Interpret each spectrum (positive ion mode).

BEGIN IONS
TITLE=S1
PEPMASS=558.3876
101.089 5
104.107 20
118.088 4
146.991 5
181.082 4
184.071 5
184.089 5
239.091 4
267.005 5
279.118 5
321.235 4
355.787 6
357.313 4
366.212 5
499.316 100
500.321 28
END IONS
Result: Ion C28H58NNaO6P+, likely [M+Na]+ of C28H58NO6P; structure open. Likely class: Glycerophospholipids. Estimated probability 0.86. Eluted at 466 s.
Assigned peaks: 499.316: C25H49NaO6P+ (loss of C3H9N); 357.313: C25H41O+; 104.107: C5H14NO+

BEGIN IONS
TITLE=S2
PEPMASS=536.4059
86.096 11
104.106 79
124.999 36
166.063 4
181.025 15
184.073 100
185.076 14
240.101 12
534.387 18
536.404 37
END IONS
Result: Tentatively the lipid LPC O-20:1 (C28H58NO6P, [M+H]+). Estimated probability 0.54. Eluted at 468 s.
Assigned peaks: 536.404: C28H59NO6P+ precursor; 181.025: C5H10O5P+; 124.999: C2H6O4P+; 104.106: C5H14NO+; 86.096: C5H12N+

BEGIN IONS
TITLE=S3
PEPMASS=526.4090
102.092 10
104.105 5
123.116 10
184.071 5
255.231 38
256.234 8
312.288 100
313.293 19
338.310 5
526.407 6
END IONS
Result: Candidate ion formulas, none certain: C30H56NO6+ (score 0.28, explains 36%). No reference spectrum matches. Eluted at 474 s.

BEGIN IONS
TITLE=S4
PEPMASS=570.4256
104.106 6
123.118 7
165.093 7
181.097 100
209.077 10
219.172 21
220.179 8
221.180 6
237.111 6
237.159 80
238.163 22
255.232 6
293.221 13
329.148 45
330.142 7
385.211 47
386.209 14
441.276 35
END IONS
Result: Ion formula probably C34H56N3O4+. This ion alone may not settle the call. Estimated probability 0.75. Eluted at 476 s.
Assigned peaks: 385.211: C22H29N2O4+; 329.148: C18H21N2O4+; 293.221: C17H29N2O2+; 237.159: C13H21N2O2+; 237.111: C13H17O4+; 220.179: C13H22N3+; 219.172: C13H21N3+•; 181.097: C9H13N2O2+; 104.106: C5H14NO+

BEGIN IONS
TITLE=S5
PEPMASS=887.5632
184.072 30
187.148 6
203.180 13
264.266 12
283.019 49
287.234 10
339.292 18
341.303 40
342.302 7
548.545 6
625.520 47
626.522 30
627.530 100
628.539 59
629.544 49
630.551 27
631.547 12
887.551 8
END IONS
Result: Tentatively the lipid PI 38:4 (C47H83O13P, [M+H]+). Estimated probability 0.52. Eluted at 476 s.
Assigned peaks: 887.551: C47H84O13P+ precursor; 628.539: C41H72O4+•; 627.530: C41H71O4+; 341.303: C21H41O3+; 283.019: C8H12O9P+; 187.148: C14H19+

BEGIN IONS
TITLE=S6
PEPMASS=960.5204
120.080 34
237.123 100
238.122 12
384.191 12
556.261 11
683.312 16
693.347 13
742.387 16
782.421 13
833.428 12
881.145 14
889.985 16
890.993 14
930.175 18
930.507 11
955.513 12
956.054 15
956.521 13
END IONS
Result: Precursor loses CH2O to 930.507. Low-mass fragments fit 120.080 C8H10N+. Commonly read as 120.080 (phenylalanine immonium), though other structures fit. No formula scored well. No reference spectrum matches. Eluted at 477 s.

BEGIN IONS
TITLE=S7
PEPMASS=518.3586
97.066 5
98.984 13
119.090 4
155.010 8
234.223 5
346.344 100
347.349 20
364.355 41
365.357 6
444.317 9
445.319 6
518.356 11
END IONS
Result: Ion formula C27H53NO6P+; adduct and structure open. Eluted at 478 s.

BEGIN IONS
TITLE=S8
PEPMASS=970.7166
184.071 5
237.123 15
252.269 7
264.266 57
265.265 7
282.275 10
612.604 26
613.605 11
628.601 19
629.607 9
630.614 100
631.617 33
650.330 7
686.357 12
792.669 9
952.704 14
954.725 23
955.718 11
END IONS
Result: Ion formula C54H100NO13+; adduct and structure open. A better scan would help confirm this. Eluted at 480 s.

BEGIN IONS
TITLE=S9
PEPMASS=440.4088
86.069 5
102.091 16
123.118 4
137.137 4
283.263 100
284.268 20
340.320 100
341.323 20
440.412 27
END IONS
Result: Ion formula probably C27H54NO3+. A better scan would help confirm this. Eluted at 481 s.

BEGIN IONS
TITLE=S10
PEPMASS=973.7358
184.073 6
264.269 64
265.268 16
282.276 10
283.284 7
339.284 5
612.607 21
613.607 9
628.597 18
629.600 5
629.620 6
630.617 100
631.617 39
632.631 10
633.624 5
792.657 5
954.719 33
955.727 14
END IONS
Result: Likely the lipid Hex2Cer 42:2;O2 (C54H101NO13, [M+H]+). What was isolated is the M+1 isotope of that ion. Estimated probability 0.78. Eluted at 481 s.

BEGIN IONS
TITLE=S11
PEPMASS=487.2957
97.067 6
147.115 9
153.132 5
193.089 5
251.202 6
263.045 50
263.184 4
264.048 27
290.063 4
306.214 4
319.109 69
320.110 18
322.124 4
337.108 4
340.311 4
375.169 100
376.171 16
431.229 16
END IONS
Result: Ion formula probably C29H44O4P+. A better scan would help confirm this. Eluted at 484 s.

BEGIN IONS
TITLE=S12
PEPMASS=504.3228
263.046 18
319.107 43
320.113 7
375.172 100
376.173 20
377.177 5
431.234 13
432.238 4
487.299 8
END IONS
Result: Ion formula probably C29H47NO4P+. This ion alone may not settle the call. Estimated probability 0.73. Eluted at 487 s.
Assigned peaks: 375.172: C21H28O4P+; 263.046: C13H12O4P+

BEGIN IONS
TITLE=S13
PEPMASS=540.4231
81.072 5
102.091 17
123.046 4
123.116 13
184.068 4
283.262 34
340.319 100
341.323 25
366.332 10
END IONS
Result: Ion C31H58NO6+, likely [M+H]+ of C31H57NO6; structure open. Likely class: Fatty Acyls. Estimated probability 0.79. Eluted at 490 s.
Assigned peaks: 340.319: C21H42NO2+; 283.262: C18H35O2+; 123.116: C9H15+; 102.091: C5H12NO+
Candidates for C31H57NO6 [M+H]+, with the chance of each: CCCCCCCCCCCCCCCC(=O)OCCN1C(C)(C)CC(OC(=O)CCC(=O)O)CC1(C)C (in silico), p=23%; none of these, p=77%

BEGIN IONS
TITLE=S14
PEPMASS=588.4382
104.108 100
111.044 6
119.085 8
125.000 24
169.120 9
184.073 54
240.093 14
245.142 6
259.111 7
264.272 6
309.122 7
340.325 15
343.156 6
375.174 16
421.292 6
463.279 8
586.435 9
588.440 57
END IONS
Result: Ion formula C32H63NO6P+; adduct and structure open. A better scan would help confirm this. Eluted at 490 s.

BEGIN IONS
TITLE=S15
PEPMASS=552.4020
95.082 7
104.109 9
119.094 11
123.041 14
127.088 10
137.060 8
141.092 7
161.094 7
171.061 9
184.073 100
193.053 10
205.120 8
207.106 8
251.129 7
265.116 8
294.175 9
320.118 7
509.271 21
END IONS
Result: Ion formula probably C28H59NO7P+. Likely class: Glycerophospholipids. Estimated probability 0.79. Eluted at 490 s.
Assigned peaks: 137.060: C8H9O2+

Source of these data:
Sample origin: Homo sapiens
Mass spectrometer: maXis
Clinical group: cystic fibrosis
Extract: ethyl acetate and methanol
Method: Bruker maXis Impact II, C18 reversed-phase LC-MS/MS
Material: sputum
Title: Longitudinal CF Sputum Samples
Repository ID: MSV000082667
